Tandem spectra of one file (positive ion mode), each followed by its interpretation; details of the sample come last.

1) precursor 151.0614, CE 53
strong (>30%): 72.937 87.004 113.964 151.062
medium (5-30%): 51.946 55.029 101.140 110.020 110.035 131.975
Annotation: The ion is C6H7N4O+. This scan alone may not settle the call. Some main peaks are unassigned, so the spectrum may be mixed. Retention time: 243 s.

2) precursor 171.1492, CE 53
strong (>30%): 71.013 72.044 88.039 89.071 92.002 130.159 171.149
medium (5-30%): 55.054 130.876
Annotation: Tentative composition C9H19N2O+. The call may need more than this one scan. Some main peaks are unassigned, so the spectrum may be mixed. Retention time: 247 s.

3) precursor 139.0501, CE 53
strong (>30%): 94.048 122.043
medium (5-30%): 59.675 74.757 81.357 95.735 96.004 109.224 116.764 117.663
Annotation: Likely formula C6H6N2O2 ([M+H]+, ion C6H7N2O2+). Some main peaks are unassigned, so the spectrum may be mixed. Retention time: 262 s.

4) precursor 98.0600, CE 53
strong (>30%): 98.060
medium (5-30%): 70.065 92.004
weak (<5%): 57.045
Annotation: Tentative composition C5H8NO+. Retention time: 266 s.

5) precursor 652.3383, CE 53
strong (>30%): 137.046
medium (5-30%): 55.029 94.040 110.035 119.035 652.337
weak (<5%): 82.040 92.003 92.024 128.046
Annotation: Low-mass fragments fit 137.046 C5H5N4O+, 119.035 C5H3N4+, 110.035 C4H4N3O+, 94.040 C4H4N3+, 55.029 C2H3N2+. Retention time: 269 s.

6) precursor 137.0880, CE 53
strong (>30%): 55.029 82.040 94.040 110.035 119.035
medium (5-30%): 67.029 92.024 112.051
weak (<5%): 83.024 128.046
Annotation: Unassigned. The spectrum may be mixed. Retention time: 270 s.

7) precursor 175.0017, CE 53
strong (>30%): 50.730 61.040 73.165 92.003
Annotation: The ion is C5H4KN4O+. Another ion of the same compound would help confirm this. Some main peaks are unassigned, so the spectrum may be mixed. Retention time: 273 s.

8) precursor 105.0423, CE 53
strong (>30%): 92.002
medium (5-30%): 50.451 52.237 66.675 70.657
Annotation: The ion is C4H6N2Na+. Another ion of the same compound would help confirm this. Some main peaks are unassigned, so the spectrum may be mixed. Retention time: 273 s.

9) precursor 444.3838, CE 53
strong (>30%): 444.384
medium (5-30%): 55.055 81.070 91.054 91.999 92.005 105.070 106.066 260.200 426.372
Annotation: The ion is C29H50NO2+. This scan alone may not settle the call. Retention time: 273 s.

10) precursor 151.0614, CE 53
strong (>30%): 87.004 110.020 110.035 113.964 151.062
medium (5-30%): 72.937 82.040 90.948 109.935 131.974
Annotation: The ion is C6H7N4O+. This scan alone may not settle the call. Some main peaks are unassigned, so the spectrum may be mixed. Retention time: 276 s.

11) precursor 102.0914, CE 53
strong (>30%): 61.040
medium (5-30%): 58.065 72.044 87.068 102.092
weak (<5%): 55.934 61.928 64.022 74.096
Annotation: Fragment formulas: 72.044 C3H6NO+, 58.065 C3H8N+. The ion is C5H12NO+. Some main peaks are unassigned, so the spectrum may be mixed. Retention time: 285 s.

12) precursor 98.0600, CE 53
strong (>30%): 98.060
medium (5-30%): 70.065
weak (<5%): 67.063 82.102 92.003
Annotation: The ion is C5H8NO+. Retention time: 289 s.

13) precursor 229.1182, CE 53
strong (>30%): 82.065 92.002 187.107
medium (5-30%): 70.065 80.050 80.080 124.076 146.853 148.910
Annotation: Fragment formulas: 187.107 C8H15N2O3+, 124.076 C7H10NO+, 82.065 C5H8N+. Tentative composition C10H17N2O4+. (p = 0.71). Retention time: 296 s.

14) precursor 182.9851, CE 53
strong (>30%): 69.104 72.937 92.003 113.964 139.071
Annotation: Reads as inorganic or metal-containing ion. This scan alone may not settle the call. (p = 0.78). Retention time: 299 s.

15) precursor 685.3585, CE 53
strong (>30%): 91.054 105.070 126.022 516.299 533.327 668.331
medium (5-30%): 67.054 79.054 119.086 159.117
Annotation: Low-mass fragments fit 159.117 C12H15+, 119.086 C9H11+, 105.070 C8H9+, 91.054 C7H7+, 79.054 C6H7+. Commonly read as 91.054 (benzyl or tropylium), though other structures fit. Retention time: 309 s.

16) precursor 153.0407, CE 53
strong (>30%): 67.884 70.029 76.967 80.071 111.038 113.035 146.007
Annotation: Assigned ions: 113.035 C4H5N2O2+, 70.029 C3H4NO+. Tentative composition C5H5N4O2+. Some main peaks are unassigned, so the spectrum may be mixed. Retention time: 309 s.

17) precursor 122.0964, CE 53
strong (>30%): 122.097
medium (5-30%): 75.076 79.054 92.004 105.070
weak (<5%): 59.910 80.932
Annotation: Fragments: 105.070 C8H9+, 79.054 C6H7+. The ion is C8H12N+. Retention time: 318 s.

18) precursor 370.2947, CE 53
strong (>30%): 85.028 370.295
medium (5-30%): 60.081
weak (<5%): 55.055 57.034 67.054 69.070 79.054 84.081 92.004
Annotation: Main product ions: 85.028 C4H5O2+, 60.081 C3H10N+, 57.034 C3H5O+, 55.055 C4H7+. Likely formula C21H40NO4 ([M]+, ion C21H40NO4+). Class: Fatty Acyls. (p = 0.87). Retention time: 325 s.

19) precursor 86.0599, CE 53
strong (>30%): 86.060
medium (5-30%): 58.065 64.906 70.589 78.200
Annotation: The ion is C4H8NO+. This scan alone may not settle the call. (p = 0.97). Retention time: 335 s.
Possible structures for C4H7NO [M+H]+ (probability): 0.08 1,3-dimethylaziridin-2-one, CC1C(=O)N1C | 0.04 3-ethylaziridin-2-one, CCC1NC1=O | 0.88 not listed

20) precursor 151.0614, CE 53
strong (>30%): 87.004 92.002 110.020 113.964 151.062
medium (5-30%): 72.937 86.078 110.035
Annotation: The ion is C6H7N4O+. This scan alone may not settle the call. Some main peaks are unassigned, so the spectrum may be mixed. Retention time: 338 s.

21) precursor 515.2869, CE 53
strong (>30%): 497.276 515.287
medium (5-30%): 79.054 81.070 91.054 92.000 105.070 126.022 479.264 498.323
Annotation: Tentative composition C26H44NO7S+. The selected precursor is its M+1 isotope peak. (p = 0.75). Retention time: 344 s.

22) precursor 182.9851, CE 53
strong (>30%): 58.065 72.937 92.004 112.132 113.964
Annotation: Reads as inorganic or metal-containing ion. This scan alone may not settle the call. (p = 0.78). Retention time: 357 s.

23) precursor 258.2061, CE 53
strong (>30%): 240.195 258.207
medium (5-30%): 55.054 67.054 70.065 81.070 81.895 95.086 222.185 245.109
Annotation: Fragment formulas: 222.185 C14H24NO+, 81.070 C6H9+, 70.065 C4H8N+, 67.054 C5H7+. Likely formula C14H27NO3 ([M+H]+, ion C14H28NO3+). Retention time: 357 s.

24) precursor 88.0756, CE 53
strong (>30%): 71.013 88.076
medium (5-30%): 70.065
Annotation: Likely formula C4H9NO ([M+H]+, ion C4H10NO+). Some main peaks are unassigned, so the spectrum may be mixed. The spectrum may be mixed. Retention time: 361 s.

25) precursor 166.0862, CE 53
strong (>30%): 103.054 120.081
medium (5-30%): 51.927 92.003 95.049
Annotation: Peaks explained: 120.081 C8H10N+, 103.054 C8H7+, 95.049 C6H7O+. Likely formula C9H11NO2 ([M+H]+, ion C9H12NO2+). (p = 0.77). Retention time: 361 s.
Possible structures for C9H11NO2 [M+H]+ (probability): 0.34 Phenylalanine, NC(Cc1ccccc1)C(=O)O | 0.04 Atrolactamide, CC(O)(C(N)=O)c1ccccc1 | 0.62 not listed

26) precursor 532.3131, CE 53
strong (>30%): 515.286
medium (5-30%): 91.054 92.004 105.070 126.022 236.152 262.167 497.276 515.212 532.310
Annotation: Neutral losses: NH3 to 515.286, H2O + NH3 to 497.276. Low-mass fragments fit 105.070 C8H9+, 91.054 C7H7+. Commonly read as 91.054 (benzyl or tropylium), though other structures fit. Retention time: 367 s.

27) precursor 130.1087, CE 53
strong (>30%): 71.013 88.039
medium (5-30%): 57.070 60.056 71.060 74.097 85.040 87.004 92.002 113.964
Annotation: Likely formula C4H11N5 ([M+H]+, ion C4H12N5+). Some main peaks are unassigned, so the spectrum may be mixed. The spectrum may be mixed. Retention time: 367 s.

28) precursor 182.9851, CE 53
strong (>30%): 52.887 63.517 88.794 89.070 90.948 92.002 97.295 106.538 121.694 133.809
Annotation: Reads as inorganic or metal-containing ion. This scan alone may not settle the call. (p = 0.78). Retention time: 380 s.

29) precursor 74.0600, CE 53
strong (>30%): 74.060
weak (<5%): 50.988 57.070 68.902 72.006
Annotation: Tentative composition C3H8NO+. Retention time: 399 s.

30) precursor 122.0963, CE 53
strong (>30%): 105.070
medium (5-30%): 79.054 95.049 103.054 122.096
weak (<5%): 53.039 75.076 92.004 105.045
Annotation: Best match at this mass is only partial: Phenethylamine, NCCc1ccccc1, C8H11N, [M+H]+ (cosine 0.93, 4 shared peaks). Candidate ion formulas, none certain: C8H12N+ 0.93. Under C8H12N+: peaks explained: 105.070 C8H9+, 79.054 C6H7+. Neutral losses: NH3 to 105.070. Retention time: 406 s.

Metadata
Acquired on: Thermo Q Exactive Orbitrap
Preparation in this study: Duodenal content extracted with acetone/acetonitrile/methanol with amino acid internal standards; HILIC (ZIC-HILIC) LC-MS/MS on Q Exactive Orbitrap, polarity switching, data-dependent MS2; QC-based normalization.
Run type: pooled QC
This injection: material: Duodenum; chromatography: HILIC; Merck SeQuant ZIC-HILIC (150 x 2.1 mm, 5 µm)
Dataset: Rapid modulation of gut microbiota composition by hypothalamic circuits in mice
